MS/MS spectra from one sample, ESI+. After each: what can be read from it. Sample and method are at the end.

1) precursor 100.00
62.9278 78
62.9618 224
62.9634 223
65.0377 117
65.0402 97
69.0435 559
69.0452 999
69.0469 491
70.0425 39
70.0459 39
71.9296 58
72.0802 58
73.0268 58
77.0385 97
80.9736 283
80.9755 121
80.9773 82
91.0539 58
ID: Not annotated. Retention time: 15.0 min.

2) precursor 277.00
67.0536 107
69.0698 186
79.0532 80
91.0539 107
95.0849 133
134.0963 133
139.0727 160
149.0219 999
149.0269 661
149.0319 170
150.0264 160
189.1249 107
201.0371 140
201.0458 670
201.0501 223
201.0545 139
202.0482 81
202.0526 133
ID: Fragments with one fitting formula: 91.0539 C7H7+, 69.0698 C5H9+. Retention time: 15.0 min.

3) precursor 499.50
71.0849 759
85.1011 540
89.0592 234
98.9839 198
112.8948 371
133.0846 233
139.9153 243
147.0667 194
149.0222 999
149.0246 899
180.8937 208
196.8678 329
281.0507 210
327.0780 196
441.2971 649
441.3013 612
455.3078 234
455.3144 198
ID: Fragments with one fitting formula: 147.0667 C7H7N4+, 85.1011 C6H13+. Retention time: 15.0 min.

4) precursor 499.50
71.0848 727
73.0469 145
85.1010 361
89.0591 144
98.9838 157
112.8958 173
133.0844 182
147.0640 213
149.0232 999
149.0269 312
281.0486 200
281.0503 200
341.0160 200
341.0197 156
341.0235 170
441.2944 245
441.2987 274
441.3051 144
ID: Fragments with one fitting formula: 85.1010 C6H13+. Retention time: 15.0 min.

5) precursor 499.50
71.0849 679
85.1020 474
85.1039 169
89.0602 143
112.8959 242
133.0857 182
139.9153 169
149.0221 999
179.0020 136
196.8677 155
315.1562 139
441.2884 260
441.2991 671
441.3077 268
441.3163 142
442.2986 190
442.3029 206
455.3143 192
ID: Fragments with one fitting formula: 89.0602 C4H9O2+. Retention time: 15.0 min.

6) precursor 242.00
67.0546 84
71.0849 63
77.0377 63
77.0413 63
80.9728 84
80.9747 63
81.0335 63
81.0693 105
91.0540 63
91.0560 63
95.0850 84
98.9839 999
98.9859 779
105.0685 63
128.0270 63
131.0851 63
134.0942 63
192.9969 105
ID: Unknown. Retention time: 15.0 min.

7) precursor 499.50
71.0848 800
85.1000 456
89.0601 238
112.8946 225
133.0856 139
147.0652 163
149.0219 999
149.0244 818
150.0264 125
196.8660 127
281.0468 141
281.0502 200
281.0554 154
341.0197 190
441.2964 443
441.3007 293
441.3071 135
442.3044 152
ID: Fragments with one fitting formula: 147.0652 C6H11O4+, 89.0601 C4H9O2+. Often a marker: 89.0601 (polyethylene glycol unit); isomers are possible. Retention time: 15.0 min.

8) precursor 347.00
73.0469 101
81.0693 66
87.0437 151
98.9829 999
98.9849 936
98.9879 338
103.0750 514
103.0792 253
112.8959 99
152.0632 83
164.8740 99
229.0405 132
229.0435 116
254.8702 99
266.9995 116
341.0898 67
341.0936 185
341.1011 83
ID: Fragments with one fitting formula: 103.0750 C5H11O2+, 87.0437 C4H7O2+. Retention time: 15.0 min.

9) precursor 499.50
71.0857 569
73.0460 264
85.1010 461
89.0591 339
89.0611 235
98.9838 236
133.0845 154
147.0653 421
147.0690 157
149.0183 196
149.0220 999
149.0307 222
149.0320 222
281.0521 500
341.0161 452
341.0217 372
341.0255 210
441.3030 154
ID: Fragments with one fitting formula: 147.0653 C6H11O4+, 85.1010 C6H13+, 71.0857 C5H11+. Retention time: 15.0 min.

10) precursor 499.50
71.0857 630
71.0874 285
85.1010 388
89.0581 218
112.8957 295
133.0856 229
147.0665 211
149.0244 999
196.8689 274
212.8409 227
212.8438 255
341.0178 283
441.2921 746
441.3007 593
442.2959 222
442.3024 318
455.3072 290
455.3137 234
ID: Fragments with one fitting formula: 147.0665 C7H7N4+, 85.1010 C6H13+, 71.0857 C5H11+. Retention time: 15.0 min.

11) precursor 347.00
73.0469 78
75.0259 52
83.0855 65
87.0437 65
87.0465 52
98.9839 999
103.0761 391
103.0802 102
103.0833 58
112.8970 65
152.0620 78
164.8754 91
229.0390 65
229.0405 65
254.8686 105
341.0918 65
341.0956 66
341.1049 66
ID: Fragments with one fitting formula: 87.0437 C4H7O2+, 83.0855 C6H11+. Retention time: 15.0 min.

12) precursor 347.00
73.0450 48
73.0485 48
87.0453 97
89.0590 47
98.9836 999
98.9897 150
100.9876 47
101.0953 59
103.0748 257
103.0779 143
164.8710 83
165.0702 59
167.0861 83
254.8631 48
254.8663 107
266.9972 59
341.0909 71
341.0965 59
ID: Not annotated. Retention time: 15.0 min.

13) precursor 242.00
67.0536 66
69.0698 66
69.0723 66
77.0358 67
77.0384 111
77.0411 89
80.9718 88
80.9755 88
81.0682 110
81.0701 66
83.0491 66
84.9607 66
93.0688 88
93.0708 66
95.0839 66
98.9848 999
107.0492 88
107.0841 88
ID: Unassigned. Retention time: 15.0 min.

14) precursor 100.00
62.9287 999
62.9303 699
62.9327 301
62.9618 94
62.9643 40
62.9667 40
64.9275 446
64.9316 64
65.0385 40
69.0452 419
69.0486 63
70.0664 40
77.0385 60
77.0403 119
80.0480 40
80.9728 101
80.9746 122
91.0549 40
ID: Unassigned. Retention time: 15.0 min.

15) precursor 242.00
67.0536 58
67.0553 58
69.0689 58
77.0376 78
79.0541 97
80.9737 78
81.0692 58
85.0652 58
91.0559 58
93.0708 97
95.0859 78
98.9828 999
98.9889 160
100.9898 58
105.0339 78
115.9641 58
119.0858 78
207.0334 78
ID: No annotation. Retention time: 15.0 min.

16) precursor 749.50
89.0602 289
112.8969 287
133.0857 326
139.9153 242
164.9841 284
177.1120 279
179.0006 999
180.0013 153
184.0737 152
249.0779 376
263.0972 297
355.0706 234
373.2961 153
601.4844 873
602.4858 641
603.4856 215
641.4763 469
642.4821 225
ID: Fragments with one fitting formula: 89.0602 C4H9O2+. Often a marker: 89.0602 (polyethylene glycol unit); isomers are possible. Retention time: 15.0 min.

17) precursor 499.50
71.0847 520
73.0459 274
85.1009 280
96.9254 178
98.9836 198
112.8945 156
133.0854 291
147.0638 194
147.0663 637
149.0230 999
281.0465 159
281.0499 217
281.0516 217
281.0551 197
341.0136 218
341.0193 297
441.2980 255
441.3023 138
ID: Fragments with one fitting formula: 149.0230 C8H5O3+, 147.0663 C7H7N4+, 85.1009 C6H13+. Often a marker: 149.0230 (phthalate); isomers are possible. Retention time: 15.0 min.

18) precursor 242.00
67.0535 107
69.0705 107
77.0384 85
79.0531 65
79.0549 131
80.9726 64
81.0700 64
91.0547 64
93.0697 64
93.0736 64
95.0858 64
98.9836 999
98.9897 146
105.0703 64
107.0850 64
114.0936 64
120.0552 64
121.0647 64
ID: No annotation. Retention time: 15.0 min.

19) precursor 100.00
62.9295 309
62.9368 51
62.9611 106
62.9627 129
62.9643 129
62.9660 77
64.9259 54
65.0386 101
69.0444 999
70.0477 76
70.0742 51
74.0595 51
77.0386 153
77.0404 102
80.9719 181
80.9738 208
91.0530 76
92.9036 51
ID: No annotation. Retention time: 15.0 min.

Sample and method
Study organism: Water
Study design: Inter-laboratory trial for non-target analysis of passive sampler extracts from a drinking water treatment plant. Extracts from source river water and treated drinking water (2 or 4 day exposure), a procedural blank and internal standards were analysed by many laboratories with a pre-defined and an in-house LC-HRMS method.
Material: drinking water passive sampler extract
Method: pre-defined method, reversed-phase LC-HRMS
